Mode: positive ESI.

{"spectrum": "F1", "precursor_mz": 348.0644, "precursor_charge": "1+", "peaks": [[111.056,999,"C5H7N2O+"],[137.034,625,"C6H5N2O2+"],[180.075,237],[216.120,93],[348.065,91,"C15H14N3O5S+ (precursor)"],[215.115,70],[136.061,65],[138.040,51],[210.021,48,"C9H8NO3S+ (C6H6N2O2 lost)"],[101.984,44],[44.049,41,"C2H6N+"]]}
Interpretation: Tentatively 5'-Hydroxypiroxicam, CN1C(C(=O)Nc2ccc(O)cn2)=C(O)c2ccccc2S1(=O)=O (C15H13N3O5S, [M+H]+).
Chance of each structure for C15H13N3O5S [M+H]+: 5'-Hydroxypiroxicam, CN1C(C(=O)Nc2ccc(O)cn2)=C(O)c2ccccc2S1(=O)=O, p=0.54 | CN1C(C(=O)Nc2ncccc2O)=C(O)c2ccccc2S1(=O)=O, p=0.19 | CN1C(C(=O)N=c2ccccn2O)=C(O)c2ccccc2S1(=O)=O, p=0.06 | CN1C(C(=O)Nc2cc(=O)cc[nH]2)=C(O)c2ccccc2S1(=O)=O, p=0.04 | something else, p=0.17

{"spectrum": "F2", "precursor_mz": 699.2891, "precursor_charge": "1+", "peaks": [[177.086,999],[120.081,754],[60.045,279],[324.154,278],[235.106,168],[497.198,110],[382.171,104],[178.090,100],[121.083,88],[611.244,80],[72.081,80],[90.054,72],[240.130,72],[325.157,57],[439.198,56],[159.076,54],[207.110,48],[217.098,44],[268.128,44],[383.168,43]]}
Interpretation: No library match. No confident formula. Fragments with one fitting formula: 159.076 C6H11N2O3+, 120.081 C8H10N+, 90.054 C3H8NO2+, 72.081 C4H10N+, 60.045 C2H6NO+. Possible markers: 120.081 (phenylalanine immonium).

{"spectrum": "F3", "precursor_mz": 118.1227, "precursor_charge": "1+", "peaks": [[59.073,999],[58.065,705,"C3H8N+ (C3H8O lost)"],[44.050,334],[72.081,206,"C4H10N+ (C2H6O lost)"],[72.937,193],[100.112,183,"C6H14N+ (H2O lost)"],[45.034,135,"C2H5O+ (C4H11N lost)"],[74.097,57,"C4H12N+ (C2H4O lost)"],[118.123,50,"C6H16NO+ (precursor)"],[71.929,49]]}
Interpretation: Tentatively N,N-Diethylethanolamine, CCN(CC)CCO (C6H15NO, [M+H]+). This spectrum alone may not be enough to confirm it.
Chance of each structure for C6H15NO [M+H]+: N,N-Diethylethanolamine, CCN(CC)CCO, p=0.55 | something else, p=0.45

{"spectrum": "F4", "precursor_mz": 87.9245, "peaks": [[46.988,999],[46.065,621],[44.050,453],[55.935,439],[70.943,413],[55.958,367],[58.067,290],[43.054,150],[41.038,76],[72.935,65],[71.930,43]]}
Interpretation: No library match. No confident formula.

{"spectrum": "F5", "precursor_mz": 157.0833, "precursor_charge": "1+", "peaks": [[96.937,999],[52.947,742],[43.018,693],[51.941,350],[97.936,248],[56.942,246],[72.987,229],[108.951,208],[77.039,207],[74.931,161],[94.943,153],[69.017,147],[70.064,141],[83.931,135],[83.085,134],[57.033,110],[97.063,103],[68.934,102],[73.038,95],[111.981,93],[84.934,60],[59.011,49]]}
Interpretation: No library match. No confident formula. Mass differences fit C2H4O2 to 97.063.

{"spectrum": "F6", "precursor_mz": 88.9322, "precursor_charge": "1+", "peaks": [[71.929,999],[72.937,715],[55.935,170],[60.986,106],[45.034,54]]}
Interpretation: Likely inorganic or metal-containing ion.

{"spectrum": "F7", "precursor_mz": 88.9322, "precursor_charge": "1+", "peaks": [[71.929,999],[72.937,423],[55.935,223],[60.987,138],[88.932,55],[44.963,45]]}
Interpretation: Likely inorganic or metal-containing ion.

{"spectrum": "F8", "precursor_mz": 468.2359, "peaks": [[184.072,999,"C5H15NO4P+"],[104.107,791,"C5H14NO+"],[468.235,613,"C20H39NO9P+ (precursor)"],[450.222,147],[86.097,91,"C5H12N+"],[258.109,85,"C8H21NO6P+"],[344.172,74],[285.170,70,"C15H25O5+ (C5H14NO4P lost)"],[240.097,53],[292.190,51,"C17H26NO3+ (C3H13O6P lost)"],[365.904,47],[310.161,45]]}
Interpretation: A weak lead: LPC 12:2;O2, C20H38NO9P, [M+H]+.

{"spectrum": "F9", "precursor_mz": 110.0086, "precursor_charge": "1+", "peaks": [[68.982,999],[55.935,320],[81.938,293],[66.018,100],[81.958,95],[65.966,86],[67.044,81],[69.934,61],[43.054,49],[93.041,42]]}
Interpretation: Likely inorganic or metal-containing ion.

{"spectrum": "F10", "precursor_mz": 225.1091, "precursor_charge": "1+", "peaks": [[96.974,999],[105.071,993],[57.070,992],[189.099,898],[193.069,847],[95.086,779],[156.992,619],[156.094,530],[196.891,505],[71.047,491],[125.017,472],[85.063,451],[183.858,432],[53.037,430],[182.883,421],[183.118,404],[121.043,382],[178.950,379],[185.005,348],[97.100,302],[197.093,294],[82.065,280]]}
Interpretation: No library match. No confident formula. Fragments with one fitting formula: 82.065 C5H8N+, 57.070 C4H9+.

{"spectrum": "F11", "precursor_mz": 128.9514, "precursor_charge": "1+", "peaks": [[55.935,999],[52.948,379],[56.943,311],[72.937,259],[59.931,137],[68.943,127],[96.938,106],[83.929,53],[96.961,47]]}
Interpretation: Likely inorganic or metal-containing ion.

{"spectrum": "F12", "precursor_mz": 118.1227, "precursor_charge": "1+", "peaks": [[59.073,999],[58.065,563,"C3H8N+ (C3H8O lost)"],[44.050,258,"C2H6N+ (C4H10O lost)"],[72.081,184,"C4H10N+ (C2H6O lost)"],[74.096,151,"C4H12N+ (C2H4O lost)"],[100.112,122,"C6H14N+ (H2O lost)"],[72.937,119],[45.034,107],[118.121,64,"C6H16NO+ (precursor)"]]}
Interpretation: [M+H]+ of C6H15NO, probably N,N-Diethylethanolamine, CCN(CC)CCO.
Chance of each structure for C6H15NO [M+H]+: N,N-Diethylethanolamine, CCN(CC)CCO, p=0.79 | something else, p=0.21

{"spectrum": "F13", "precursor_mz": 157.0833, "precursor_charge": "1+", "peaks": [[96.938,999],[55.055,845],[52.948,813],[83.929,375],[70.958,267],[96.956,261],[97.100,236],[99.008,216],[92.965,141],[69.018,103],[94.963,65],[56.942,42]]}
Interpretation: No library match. No confident formula. Fragments with one fitting formula: 97.100 C7H13+.

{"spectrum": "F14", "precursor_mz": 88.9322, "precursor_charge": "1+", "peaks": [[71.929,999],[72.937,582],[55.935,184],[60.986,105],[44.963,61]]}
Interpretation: Likely inorganic or metal-containing ion.

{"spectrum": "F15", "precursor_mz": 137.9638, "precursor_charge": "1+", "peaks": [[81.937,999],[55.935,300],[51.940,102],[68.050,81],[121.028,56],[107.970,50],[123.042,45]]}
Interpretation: Likely inorganic or metal-containing ion.

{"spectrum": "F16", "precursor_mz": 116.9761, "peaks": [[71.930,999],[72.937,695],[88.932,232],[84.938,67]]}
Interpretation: Likely inorganic or metal-containing ion.

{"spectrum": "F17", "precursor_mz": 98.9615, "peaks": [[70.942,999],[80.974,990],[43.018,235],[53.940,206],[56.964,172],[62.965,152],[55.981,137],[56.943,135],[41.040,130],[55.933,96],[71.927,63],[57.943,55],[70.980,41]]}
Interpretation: Likely inorganic or metal-containing ion.

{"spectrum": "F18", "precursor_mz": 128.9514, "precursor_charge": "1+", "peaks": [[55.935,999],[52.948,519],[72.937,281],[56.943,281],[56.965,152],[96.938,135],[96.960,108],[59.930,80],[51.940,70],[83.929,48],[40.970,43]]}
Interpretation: Likely inorganic or metal-containing ion.

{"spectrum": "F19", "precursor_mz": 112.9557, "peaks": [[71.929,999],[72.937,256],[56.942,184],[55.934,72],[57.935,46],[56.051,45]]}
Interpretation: Likely inorganic or metal-containing ion.

{"spectrum": "F20", "precursor_mz": 186.2212, "precursor_charge": "1+", "peaks": [[186.221,999,"C12H28N+ (precursor)"],[130.159,617,"C8H20N+ (C4H8 lost)"],[57.071,301],[74.097,214,"C4H12N+ (C8H16 lost)"],[98.971,75],[41.039,71,"C3H5+ (C9H23N lost)"],[158.104,65],[85.014,48],[142.069,35],[71.084,33],[98.937,29]]}
Interpretation: Ion formula probably C12H28N+. This spectrum alone may not be enough to confirm it.

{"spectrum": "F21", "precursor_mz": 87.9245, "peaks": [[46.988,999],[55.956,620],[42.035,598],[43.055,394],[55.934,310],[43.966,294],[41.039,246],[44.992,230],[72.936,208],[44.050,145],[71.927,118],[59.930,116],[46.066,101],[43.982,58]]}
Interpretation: Likely inorganic or metal-containing ion.

{"spectrum": "F22", "precursor_mz": 186.2212, "precursor_charge": "1+", "peaks": [[186.221,999,"C12H28N+ (precursor)"],[57.070,724,"C4H9+ (C8H19N lost)"],[130.159,466,"C8H20N+ (C4H8 lost)"],[74.097,141,"C4H12N+ (C8H16 lost)"],[128.145,81],[82.072,55],[72.936,47],[95.948,41],[65.040,39],[136.983,39],[51.938,38],[41.038,37,"C3H5+ (C9H23N lost)"],[60.937,37],[109.972,36]]}
Interpretation: Ion formula probably C12H28N+. This spectrum alone may not be enough to confirm it.

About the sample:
Source: Homo sapiens
Acquired on: 6545 Q-TOF LC/MS
Study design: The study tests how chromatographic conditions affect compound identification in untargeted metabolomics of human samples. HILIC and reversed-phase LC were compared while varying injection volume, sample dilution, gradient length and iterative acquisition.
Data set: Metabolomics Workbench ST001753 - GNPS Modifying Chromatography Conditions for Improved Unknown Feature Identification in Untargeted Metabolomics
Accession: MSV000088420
